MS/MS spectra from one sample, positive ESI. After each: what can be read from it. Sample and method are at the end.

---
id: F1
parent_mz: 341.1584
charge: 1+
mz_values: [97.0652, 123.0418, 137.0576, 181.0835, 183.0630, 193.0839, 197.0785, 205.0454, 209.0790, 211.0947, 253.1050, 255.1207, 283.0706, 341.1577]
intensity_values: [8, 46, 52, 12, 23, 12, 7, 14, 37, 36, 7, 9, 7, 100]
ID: Likely formula C15H26O7 ([M+Na]+, ion C15H26NaO7+). Retention time: 13.9 min.
Peaks: m/z 97.0652 C6H9O+ | m/z 123.0418 C5H8NaO2+ | m/z 137.0576 C6H10NaO2+ | m/z 181.0835 C8H14NaO3+ | m/z 183.0630 C7H12NaO4+ | m/z 193.0839 C9H14NaO3+ | m/z 197.0785 C8H14NaO4+ | m/z 209.0790 C9H14NaO4+ | m/z 211.0947 C9H16NaO4+ | m/z 253.1050 C11H18NaO5+ | m/z 255.1207 C11H20NaO5+ | m/z 341.1577 precursor

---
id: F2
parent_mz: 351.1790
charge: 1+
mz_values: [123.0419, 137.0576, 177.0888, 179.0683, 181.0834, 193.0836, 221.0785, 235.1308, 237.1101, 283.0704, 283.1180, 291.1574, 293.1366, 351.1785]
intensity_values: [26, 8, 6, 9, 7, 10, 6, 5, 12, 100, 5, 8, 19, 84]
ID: Best ion formula, uncertain: C17H28NaO6+. Retention time: 13.9 min.

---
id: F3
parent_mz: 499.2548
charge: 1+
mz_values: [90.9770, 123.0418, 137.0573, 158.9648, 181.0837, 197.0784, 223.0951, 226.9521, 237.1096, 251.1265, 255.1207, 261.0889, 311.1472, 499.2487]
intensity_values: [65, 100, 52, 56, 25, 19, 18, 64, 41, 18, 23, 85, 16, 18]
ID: Best ion formula, uncertain: C23H40NaO10+. Retention time: 13.9 min.
Peaks: m/z 123.0418 C5H8NaO2+ | m/z 137.0573 C6H10NaO2+ | m/z 181.0837 C8H14NaO3+ | m/z 197.0784 C8H14NaO4+ | m/z 223.0951 C10H16NaO4+ | m/z 237.1096 C11H18NaO4+ | m/z 251.1265 C12H20NaO4+ | m/z 255.1207 C11H20NaO5+ | m/z 311.1472 C14H24NaO6+ | m/z 499.2487 precursor

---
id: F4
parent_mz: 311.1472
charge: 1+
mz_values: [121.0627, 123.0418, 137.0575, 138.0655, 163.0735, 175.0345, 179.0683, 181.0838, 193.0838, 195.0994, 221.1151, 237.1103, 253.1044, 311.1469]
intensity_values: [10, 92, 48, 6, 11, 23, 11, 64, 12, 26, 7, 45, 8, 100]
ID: Likely formula C14H24O6 ([M+Na]+, ion C14H24NaO6+). Retention time: 14.0 min.
Peaks: m/z 121.0627 C6H10NaO+ | m/z 123.0418 C5H8NaO2+ | m/z 137.0575 C6H10NaO2+ | m/z 163.0735 C8H12NaO2+ | m/z 179.0683 C8H12NaO3+ | m/z 181.0838 C8H14NaO3+ | m/z 193.0838 C9H14NaO3+ | m/z 195.0994 C9H16NaO3+ | m/z 221.1151 C11H18NaO3+ | m/z 237.1103 C11H18NaO4+ | m/z 253.1044 C11H18NaO5+ | m/z 311.1469 precursor

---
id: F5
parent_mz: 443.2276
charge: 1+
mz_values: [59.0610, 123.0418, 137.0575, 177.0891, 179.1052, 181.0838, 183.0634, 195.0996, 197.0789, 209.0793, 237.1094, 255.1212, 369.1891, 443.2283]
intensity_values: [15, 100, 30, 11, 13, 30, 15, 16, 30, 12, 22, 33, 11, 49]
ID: Best ion formula, uncertain: C20H36NaO9+. This ion alone may not settle the call. Retention time: 14.0 min.
Peaks: m/z 123.0418 C5H8NaO2+ | m/z 137.0575 C6H10NaO2+ | m/z 177.0891 C9H14NaO2+ | m/z 179.1052 C9H16NaO2+ | m/z 181.0838 C8H14NaO3+ | m/z 183.0634 C7H12NaO4+ | m/z 195.0996 C9H16NaO3+ | m/z 197.0789 C8H14NaO4+ | m/z 209.0793 C9H14NaO4+ | m/z 237.1094 C11H18NaO4+ | m/z 255.1212 C11H20NaO5+ | m/z 369.1891 C17H30NaO7+ | m/z 443.2283 precursor

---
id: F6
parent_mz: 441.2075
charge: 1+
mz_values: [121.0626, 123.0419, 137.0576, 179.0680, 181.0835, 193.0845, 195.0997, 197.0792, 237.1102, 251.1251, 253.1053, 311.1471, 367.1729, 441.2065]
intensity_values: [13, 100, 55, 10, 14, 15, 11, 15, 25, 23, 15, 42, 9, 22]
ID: Likely formula C20H34O9 ([M+Na]+, ion C20H34NaO9+). Retention time: 14.0 min.
Peaks: m/z 121.0626 C6H10NaO+ | m/z 123.0419 C5H8NaO2+ | m/z 137.0576 C6H10NaO2+ | m/z 179.0680 C8H12NaO3+ | m/z 181.0835 C8H14NaO3+ | m/z 193.0845 C9H14NaO3+ | m/z 195.0997 C9H16NaO3+ | m/z 197.0792 C8H14NaO4+ | m/z 237.1102 C11H18NaO4+ | m/z 251.1251 C12H20NaO4+ | m/z 253.1053 C11H18NaO5+ | m/z 311.1471 C14H24NaO6+ | m/z 367.1729 C17H28NaO7+ | m/z 441.2065 precursor

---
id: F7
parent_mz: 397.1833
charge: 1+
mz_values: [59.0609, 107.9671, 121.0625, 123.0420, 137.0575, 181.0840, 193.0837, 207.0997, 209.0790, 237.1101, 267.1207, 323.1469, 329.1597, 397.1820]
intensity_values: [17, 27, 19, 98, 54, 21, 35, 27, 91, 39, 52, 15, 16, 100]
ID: Best ion formula, uncertain: C18H30NaO8+. This spectrum alone may not be enough to confirm it. Retention time: 14.0 min.
Peaks: m/z 121.0625 C6H10NaO+ | m/z 123.0420 C5H8NaO2+ | m/z 137.0575 C6H10NaO2+ | m/z 181.0840 C8H14NaO3+ | m/z 193.0837 C9H14NaO3+ | m/z 207.0997 C10H16NaO3+ | m/z 209.0790 C9H14NaO4+ | m/z 237.1101 C11H18NaO4+ | m/z 267.1207 C12H20NaO5+ | m/z 323.1469 C15H24NaO6+ | m/z 329.1597 C16H25O7+ | m/z 397.1820 precursor

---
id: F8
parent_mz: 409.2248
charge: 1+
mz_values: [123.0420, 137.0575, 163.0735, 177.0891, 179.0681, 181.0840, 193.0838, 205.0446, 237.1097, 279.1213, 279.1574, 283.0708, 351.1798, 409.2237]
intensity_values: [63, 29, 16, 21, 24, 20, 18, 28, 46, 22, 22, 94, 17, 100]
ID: Best ion formula, uncertain: C23H29N4O3+. Retention time: 14.0 min.

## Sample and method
Sample origin: Mus musculus
Mass spectrometer: Q Exactive
Preparation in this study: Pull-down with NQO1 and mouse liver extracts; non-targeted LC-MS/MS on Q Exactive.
Sample metadata: material: liver extract
Project: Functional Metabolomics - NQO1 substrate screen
